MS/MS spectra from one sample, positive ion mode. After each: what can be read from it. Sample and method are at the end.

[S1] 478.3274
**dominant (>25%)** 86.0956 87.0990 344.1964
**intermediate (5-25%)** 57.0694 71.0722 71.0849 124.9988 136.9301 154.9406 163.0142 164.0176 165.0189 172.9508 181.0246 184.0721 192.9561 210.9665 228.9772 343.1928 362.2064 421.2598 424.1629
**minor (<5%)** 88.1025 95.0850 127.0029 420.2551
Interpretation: Ion formula C24H49NO6P+; adduct and structure open. tR 17.5 min.

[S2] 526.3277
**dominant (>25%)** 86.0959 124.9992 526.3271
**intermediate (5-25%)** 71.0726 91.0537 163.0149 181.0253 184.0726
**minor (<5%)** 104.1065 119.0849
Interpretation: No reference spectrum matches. Tentative formulas, best first: C28H49NO6P+ (95% of fragment height). The first would be C28H48NO6P as [M+H]+. Low-mass fragments fit 91.0537 C7H7+, 86.0959 C5H12N+. tR 17.5 min.

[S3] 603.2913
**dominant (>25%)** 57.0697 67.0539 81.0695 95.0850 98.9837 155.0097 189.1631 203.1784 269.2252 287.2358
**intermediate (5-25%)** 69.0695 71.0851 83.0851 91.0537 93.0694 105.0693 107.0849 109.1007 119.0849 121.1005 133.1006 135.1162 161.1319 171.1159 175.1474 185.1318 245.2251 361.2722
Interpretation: Ion formula probably C29H48O11P+. tR 17.6 min.

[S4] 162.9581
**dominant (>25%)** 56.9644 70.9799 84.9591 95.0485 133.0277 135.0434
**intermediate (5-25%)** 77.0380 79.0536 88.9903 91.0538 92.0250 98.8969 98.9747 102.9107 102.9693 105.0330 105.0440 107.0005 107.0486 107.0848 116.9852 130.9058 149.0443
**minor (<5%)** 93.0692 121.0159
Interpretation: Probably not a sample metabolite as such: calcium adduct ion, CaC2H4N2O2Cl+. tR 17.6 min.

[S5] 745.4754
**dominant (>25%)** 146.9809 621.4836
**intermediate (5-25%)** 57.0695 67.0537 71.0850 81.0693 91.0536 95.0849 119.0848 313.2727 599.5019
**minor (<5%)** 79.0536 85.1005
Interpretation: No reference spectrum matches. No confident formula. Low-mass fragments fit 95.0849 C7H11+, 71.0850 C5H11+, 57.0695 C4H9+. tR 17.6 min.

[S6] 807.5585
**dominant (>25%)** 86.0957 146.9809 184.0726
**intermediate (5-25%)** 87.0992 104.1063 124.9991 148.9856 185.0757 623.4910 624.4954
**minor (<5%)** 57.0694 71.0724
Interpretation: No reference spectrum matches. No confident formula. Low-mass fragments fit 104.1063 C5H14NO+, 86.0957 C5H12N+. tR 17.6 min.

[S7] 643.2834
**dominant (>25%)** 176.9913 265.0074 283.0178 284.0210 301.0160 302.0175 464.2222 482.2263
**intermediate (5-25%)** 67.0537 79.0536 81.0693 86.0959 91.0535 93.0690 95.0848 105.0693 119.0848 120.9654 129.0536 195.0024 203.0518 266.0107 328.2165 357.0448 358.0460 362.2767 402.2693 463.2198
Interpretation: C29H49NaO12P+; most likely C29H49O12P as [M+Na]+. No structure assigned. Class: Glycerophospholipids. tR 17.6 min.

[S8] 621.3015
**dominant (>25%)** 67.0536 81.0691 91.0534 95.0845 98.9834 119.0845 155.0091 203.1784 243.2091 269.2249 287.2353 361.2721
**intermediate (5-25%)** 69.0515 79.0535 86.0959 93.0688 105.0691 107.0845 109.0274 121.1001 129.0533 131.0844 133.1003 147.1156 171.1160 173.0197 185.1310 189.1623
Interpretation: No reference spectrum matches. No confident formula. Low-mass fragments fit 91.0534 C7H7+, 81.0691 C6H9+, 67.0536 C5H7+. tR 17.6 min.

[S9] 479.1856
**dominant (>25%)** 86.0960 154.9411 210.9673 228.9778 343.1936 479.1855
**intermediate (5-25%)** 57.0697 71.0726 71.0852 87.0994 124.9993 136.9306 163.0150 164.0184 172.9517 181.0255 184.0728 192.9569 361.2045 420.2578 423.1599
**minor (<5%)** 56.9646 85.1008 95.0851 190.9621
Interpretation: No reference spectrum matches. No confident formula. Low-mass fragments fit 86.0960 C5H12N+, 71.0852 C5H11+, 57.0697 C4H9+. tR 17.6 min.

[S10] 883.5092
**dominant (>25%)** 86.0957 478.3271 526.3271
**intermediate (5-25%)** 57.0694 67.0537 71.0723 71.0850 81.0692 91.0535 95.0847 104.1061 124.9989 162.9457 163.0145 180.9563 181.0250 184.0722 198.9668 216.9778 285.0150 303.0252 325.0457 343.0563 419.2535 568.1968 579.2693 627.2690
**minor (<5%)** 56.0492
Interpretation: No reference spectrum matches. No confident formula. Low-mass fragments fit 104.1061 C5H14NO+, 95.0847 C7H11+, 86.0957 C5H12N+. tR 17.6 min.

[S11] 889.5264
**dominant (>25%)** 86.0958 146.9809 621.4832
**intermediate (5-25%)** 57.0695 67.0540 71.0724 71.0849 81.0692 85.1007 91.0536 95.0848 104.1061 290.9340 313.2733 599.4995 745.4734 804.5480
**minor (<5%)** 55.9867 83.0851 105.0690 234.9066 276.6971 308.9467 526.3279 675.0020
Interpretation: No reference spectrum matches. No confident formula. Low-mass fragments fit 95.0848 C7H11+, 86.0958 C5H12N+, 81.0692 C6H9+. tR 17.6 min.

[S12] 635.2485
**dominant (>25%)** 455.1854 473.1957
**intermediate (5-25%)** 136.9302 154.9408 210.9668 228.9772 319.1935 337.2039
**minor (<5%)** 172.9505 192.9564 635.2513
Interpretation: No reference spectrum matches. No confident formula. Mass differences fit C6H10O5 to 473.1957, C6H12O6 to 455.1854. tR 17.6 min.

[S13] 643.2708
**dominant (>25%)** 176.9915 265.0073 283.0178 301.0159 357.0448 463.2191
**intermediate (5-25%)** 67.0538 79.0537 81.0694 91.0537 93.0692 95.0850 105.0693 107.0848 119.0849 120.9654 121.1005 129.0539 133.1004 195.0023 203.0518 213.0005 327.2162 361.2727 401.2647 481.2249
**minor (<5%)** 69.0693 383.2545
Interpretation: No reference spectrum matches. No confident formula. Low-mass fragments fit 91.0537 C7H7+, 81.0694 C6H9+, 67.0538 C5H7+. tR 17.6 min.

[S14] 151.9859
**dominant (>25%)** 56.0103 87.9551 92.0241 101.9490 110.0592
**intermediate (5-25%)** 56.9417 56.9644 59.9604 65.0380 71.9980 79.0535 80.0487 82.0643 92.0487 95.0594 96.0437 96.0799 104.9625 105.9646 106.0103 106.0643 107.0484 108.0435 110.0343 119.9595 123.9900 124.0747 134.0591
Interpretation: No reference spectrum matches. No confident formula. Mass differences fit CO to 123.9900. tR 17.6 min.

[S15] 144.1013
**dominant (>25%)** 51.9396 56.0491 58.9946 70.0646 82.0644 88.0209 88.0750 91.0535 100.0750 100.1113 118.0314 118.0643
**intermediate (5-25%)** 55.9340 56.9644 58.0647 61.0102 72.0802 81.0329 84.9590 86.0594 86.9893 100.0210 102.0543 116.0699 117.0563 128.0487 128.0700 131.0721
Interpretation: Ion formula C7H14NO2+; adduct and structure open. A better scan would help confirm this. tR 17.7 min.

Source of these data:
Species: Homo sapiens
Instrument: Orbitrap Fusion Lumos
Material: plasma (NIST SRM 1950)
Extract: cold ethanol protein precipitation
Method: C18 HSS T3, positive mode
Title: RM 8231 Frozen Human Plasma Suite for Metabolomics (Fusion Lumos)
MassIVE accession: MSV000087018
